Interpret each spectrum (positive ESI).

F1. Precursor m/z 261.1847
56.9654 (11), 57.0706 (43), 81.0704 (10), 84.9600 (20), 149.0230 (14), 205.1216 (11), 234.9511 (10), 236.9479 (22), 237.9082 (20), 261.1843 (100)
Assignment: Tentative composition C17H25O2+. It comes off at 449 s.

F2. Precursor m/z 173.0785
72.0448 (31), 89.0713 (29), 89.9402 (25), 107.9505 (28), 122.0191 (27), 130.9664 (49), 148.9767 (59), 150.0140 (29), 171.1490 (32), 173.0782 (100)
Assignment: No confident formula. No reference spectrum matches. It comes off at 449 s.

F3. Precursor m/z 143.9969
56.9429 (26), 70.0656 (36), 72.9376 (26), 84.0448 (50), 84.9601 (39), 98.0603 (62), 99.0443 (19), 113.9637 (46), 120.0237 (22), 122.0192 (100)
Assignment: Likely inorganic or metal-containing ion. This scan alone may not settle the call. It comes off at 449 s.

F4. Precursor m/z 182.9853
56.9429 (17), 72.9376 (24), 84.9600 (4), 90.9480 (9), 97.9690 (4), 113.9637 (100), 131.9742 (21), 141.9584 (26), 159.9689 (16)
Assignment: Likely inorganic or metal-containing ion. It comes off at 450 s.

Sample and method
Mass spectrometer: Q Exactive Plus
Study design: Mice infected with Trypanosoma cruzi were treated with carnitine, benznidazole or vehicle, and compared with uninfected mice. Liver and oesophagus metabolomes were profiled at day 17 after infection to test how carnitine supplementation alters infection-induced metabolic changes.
Run type: pooled QC
Method: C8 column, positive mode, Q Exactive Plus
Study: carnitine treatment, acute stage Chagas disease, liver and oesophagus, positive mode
